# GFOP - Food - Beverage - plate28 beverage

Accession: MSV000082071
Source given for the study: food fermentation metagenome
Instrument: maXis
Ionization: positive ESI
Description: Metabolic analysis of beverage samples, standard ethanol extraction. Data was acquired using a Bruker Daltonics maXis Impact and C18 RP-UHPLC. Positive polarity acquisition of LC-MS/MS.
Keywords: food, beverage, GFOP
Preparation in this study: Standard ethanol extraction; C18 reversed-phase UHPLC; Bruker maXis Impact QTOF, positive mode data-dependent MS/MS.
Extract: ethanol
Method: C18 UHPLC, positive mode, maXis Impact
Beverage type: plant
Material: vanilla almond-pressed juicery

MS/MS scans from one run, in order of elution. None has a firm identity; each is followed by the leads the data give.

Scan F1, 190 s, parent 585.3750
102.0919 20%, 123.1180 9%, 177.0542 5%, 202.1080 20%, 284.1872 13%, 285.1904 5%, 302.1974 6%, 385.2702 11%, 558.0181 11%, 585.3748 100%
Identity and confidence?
Likely formula C30H52N2O9 ([M+H]+, ion C30H53N2O9+).
Peak formulas, by exact mass: 102.0919 C5H12NO+; 123.1180 C9H15+; 202.1080 C9H16NO4+; 284.1872 C15H26NO4+; 302.1974 C15H28NO5+; 385.2702 C20H37N2O5+; 585.3748 precursor

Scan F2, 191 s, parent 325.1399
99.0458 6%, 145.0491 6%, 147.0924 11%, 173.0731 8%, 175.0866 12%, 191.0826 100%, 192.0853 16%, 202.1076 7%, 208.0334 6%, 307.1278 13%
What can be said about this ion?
Ion formula probably C15H21N2O6+. The call may need more than this one scan.
Structure candidates for C15H20N2O6 [M+H]+, most likely first: Quinoxalinedione + 2Methyl +, Cc1cc2[nH]c(=O)c(=O)n(CC(O)C(O)C(O)CO)c2cc1C, p=0.40; other, p=0.60
Peak formulas, by exact mass: 145.0491 C6H9O4+; 147.0924 C9H11N2+; 175.0866 C10H11N2O+; 191.0826 C10H11N2O2+; 202.1076 C9H16NO4+

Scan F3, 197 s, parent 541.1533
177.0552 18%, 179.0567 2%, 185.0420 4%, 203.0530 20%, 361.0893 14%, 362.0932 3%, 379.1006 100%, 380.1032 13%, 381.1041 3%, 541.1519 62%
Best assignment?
[M+Na]+ of C22H30O14; a weak lead is COc1cc(C=CC(=O)OCC2OC(CO)(OC3OC(CO)C(O)C(O)C3O)C(O)C2O)ccc1O or something close to it.
Structure candidates for C22H30O14 [M+Na]+, most likely first: Arillatose B, COc1cc(C=CC(=O)OCC2OC(OC3(CO)OC(CO)C(O)C3O)C(O)C(O)C2O)ccc1O, p=0.17; COc1cc(C=CC(=O)OCC2OC(CO)(OC3OC(CO)C(O)C(O)C3O)C(O)C2O)ccc1O, p=0.06; Sibiricose A5, COc1cc(C=CC(=O)OC2C(O)C(CO)OC2(CO)OC2OC(CO)C(O)C(O)C2O)ccc1O, p=0.05; other, p=0.72
Peak formulas, by exact mass: 177.0552 C10H9O3+; 185.0420 C6H10NaO5+; 203.0530 C6H12NaO6+; 361.0893 C16H18NaO8+; 379.1006 C16H20NaO9+; 541.1519 precursor

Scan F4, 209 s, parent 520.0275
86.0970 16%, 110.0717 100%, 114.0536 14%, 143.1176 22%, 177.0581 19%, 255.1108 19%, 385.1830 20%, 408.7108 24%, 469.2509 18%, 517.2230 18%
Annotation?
Low-mass fragments fit 110.0717 C5H8N3+, 86.0970 C5H12N+. Possible markers: 110.0717 (histidine immonium), 86.0970 (leucine or isoleucine immonium). No formula scored well. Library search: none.

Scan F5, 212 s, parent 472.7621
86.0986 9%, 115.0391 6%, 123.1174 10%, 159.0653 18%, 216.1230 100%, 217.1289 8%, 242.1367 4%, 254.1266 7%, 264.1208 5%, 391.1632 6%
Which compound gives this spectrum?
Low-mass fragments fit 123.1174 C9H15+, 115.0391 C5H7O3+. No formula scored well. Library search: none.

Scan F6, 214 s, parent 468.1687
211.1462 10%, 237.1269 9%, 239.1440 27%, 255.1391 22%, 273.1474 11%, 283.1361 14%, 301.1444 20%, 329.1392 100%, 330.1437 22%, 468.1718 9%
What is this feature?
No formula scored well. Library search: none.

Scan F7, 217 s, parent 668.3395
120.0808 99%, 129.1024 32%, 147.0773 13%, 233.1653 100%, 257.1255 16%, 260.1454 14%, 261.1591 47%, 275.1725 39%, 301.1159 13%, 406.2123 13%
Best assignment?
Low-mass fragments fit 147.0773 C5H11N2O3+, 120.0808 C8H10N+. Possible markers: 120.0808 (phenylalanine immonium). No formula scored well. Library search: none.

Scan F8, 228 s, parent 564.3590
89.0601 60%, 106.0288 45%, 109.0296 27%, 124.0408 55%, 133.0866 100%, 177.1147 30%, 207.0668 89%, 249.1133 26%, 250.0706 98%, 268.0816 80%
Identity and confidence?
Ion formula probably C24H54NO13+.
Peak formulas, by exact mass: 89.0601 C4H9O2+; 109.0296 C6H5O2+; 133.0866 C6H13O3+; 177.1147 C11H15NO+•; 207.0668 C11H11O4+; 249.1133 C14H17O4+; 268.0816 C12H14NO6+
